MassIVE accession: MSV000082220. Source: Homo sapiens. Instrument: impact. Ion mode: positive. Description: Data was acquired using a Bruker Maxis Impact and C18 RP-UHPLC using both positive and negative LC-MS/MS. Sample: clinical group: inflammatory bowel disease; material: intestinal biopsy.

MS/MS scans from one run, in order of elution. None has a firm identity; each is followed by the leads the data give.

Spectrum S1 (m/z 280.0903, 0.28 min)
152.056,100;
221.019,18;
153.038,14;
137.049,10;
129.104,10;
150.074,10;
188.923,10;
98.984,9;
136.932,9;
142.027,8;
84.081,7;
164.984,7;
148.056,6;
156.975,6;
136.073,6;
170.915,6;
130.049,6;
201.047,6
The ion is C8H20NNaO6P+. Another ion of the same compound would help confirm this.

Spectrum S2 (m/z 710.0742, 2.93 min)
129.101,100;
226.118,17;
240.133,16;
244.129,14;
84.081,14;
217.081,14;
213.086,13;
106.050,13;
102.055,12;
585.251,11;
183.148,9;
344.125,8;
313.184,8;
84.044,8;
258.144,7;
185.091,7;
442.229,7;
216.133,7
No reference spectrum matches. No formula scored well. By mass alone: 106.050 C3H8NO3+, 102.055 C4H8NO2+, 84.081 C5H10N+.

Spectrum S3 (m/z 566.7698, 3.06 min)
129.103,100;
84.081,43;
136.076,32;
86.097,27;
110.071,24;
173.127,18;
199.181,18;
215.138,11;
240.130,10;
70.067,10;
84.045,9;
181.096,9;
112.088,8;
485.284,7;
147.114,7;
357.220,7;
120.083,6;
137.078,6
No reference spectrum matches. No formula scored well. By mass alone: 86.097 C5H12N+, 84.081 C5H10N+, 84.045 C4H6NO+.

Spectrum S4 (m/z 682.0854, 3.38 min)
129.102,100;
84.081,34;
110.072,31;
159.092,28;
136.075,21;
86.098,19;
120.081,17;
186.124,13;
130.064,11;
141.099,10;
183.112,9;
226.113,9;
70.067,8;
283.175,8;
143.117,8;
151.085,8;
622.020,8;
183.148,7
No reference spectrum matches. No formula scored well. By mass alone: 84.081 C5H10N+.

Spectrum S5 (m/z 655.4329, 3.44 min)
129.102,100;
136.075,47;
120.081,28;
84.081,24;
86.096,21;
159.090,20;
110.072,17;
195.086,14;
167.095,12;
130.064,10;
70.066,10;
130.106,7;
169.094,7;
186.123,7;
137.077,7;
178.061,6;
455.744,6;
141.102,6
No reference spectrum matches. No formula scored well. By mass alone: 86.096 C5H12N+, 84.081 C5H10N+, 70.066 C4H8N+.

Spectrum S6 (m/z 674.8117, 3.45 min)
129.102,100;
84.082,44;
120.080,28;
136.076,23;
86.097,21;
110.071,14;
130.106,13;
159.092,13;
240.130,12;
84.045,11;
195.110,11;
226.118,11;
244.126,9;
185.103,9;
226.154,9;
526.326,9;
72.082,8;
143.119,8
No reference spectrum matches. No formula scored well. By mass alone: 110.071 C5H8N3+, 86.097 C5H12N+, 84.082 C5H10N+.

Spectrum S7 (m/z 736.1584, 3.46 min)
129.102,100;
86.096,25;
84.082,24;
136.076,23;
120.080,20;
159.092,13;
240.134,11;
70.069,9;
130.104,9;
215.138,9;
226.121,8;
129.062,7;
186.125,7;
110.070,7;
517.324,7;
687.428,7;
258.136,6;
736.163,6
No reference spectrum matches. No formula scored well. By mass alone: 110.070 C5H8N3+, 86.096 C5H12N+.

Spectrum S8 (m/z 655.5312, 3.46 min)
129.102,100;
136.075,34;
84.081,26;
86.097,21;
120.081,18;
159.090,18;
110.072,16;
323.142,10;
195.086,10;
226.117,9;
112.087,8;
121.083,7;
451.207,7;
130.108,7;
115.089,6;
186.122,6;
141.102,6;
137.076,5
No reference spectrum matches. No formula scored well. By mass alone: 86.097 C5H12N+, 84.081 C5H10N+.

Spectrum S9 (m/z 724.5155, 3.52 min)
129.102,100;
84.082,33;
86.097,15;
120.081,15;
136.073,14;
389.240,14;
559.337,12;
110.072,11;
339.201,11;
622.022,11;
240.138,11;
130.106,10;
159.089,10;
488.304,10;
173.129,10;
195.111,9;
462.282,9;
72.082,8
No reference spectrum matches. No formula scored well. By mass alone: 86.097 C5H12N+.

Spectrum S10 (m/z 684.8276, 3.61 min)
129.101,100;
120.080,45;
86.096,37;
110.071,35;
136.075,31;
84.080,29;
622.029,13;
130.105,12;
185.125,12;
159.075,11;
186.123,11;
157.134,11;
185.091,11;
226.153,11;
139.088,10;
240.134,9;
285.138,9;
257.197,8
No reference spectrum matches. No formula scored well. By mass alone: 86.096 C5H12N+, 84.080 C5H10N+.

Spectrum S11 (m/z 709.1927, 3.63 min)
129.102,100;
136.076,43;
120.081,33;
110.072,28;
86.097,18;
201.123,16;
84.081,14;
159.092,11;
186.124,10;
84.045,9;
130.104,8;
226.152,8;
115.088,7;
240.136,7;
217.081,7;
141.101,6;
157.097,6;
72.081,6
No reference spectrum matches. No formula scored well. By mass alone: 86.097 C5H12N+, 84.081 C5H10N+, 84.045 C4H6NO+.

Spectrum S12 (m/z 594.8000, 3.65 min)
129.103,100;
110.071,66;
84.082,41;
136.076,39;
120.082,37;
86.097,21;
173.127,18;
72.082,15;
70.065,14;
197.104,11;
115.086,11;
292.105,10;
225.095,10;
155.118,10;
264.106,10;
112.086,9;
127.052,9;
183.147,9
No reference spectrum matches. No formula scored well. By mass alone: 115.086 C5H11N2O+, 86.097 C5H12N+, 70.065 C4H8N+.

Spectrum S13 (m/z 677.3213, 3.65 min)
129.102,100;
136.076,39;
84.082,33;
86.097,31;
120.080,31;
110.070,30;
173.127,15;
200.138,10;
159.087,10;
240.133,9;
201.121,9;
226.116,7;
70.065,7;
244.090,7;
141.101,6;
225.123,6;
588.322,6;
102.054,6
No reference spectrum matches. No formula scored well. By mass alone: 110.070 C5H8N3+, 86.097 C5H12N+, 84.082 C5H10N+.

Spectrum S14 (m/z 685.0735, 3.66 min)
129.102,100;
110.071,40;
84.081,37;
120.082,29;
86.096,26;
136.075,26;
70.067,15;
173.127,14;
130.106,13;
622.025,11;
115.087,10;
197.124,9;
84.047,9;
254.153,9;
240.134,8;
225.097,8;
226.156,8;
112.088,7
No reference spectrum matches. No formula scored well. By mass alone: 115.087 C5H11N2O+, 86.096 C5H12N+, 84.081 C5H10N+.

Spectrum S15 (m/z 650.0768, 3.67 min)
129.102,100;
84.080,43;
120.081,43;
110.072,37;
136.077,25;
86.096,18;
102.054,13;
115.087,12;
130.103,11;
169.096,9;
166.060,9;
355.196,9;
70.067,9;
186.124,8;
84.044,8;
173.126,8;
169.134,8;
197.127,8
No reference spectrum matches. No formula scored well. By mass alone: 102.054 C4H8NO2+, 86.096 C5H12N+, 84.080 C5H10N+.

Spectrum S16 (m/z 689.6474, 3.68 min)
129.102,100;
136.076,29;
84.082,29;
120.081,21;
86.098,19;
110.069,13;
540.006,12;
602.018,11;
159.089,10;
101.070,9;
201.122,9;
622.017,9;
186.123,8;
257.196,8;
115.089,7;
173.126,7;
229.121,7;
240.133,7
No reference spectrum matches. No formula scored well. By mass alone: 101.070 C4H9N2O+.

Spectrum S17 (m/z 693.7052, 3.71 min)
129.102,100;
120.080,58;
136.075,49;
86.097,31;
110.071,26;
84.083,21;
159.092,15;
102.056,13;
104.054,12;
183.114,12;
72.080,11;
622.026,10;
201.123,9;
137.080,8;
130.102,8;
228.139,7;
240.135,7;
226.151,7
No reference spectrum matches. No formula scored well. By mass alone: 102.056 C4H8NO2+, 86.097 C5H12N+, 72.080 C4H10N+.

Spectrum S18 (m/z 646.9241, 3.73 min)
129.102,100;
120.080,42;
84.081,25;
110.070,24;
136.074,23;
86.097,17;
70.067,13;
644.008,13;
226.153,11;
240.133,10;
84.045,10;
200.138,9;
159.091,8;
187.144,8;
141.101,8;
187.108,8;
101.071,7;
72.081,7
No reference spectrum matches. No formula scored well. By mass alone: 110.070 C5H8N3+, 84.081 C5H10N+, 84.045 C4H6NO+.

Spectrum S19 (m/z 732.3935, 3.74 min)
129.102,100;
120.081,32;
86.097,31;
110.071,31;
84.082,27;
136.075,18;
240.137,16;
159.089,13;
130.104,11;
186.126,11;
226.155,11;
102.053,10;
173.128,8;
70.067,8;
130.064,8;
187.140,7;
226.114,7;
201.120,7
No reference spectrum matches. No formula scored well. By mass alone: 110.071 C5H8N3+, 86.097 C5H12N+, 84.082 C5H10N+.

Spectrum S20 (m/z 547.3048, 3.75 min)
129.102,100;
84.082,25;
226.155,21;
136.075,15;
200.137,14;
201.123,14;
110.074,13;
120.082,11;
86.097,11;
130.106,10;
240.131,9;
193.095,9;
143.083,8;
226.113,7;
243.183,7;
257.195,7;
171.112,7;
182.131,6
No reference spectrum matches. No formula scored well. By mass alone: 86.097 C5H12N+, 84.082 C5H10N+.

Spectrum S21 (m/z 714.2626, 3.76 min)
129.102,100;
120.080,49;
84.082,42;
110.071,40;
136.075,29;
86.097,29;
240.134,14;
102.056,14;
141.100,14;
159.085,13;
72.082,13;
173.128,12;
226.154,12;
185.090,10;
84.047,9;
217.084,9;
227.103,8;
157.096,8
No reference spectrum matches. No formula scored well. By mass alone: 110.071 C5H8N3+, 86.097 C5H12N+, 84.082 C5H10N+.

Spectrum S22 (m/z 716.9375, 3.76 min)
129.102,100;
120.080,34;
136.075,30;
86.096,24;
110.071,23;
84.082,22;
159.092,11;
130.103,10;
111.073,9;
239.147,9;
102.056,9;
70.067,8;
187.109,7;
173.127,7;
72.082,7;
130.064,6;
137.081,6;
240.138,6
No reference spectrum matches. No formula scored well. By mass alone: 102.056 C4H8NO2+, 86.096 C5H12N+.

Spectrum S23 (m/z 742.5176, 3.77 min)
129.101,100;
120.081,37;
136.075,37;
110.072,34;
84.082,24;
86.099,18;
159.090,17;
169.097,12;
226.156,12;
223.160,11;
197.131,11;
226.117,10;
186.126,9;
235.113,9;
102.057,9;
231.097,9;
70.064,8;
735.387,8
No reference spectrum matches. No formula scored well.

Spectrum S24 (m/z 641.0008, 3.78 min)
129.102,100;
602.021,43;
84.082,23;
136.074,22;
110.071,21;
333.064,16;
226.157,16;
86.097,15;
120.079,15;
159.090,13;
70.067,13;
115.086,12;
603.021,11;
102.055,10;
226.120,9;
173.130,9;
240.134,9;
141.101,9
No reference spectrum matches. No formula scored well. By mass alone: 115.086 C5H11N2O+, 86.097 C5H12N+, 84.082 C5H10N+.

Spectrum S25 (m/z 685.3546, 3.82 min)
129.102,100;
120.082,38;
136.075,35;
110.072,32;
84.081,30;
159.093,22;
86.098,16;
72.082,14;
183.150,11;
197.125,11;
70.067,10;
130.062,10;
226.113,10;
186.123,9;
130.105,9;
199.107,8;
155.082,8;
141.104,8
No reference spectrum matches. No formula scored well. By mass alone: 84.081 C5H10N+, 72.082 C4H10N+.
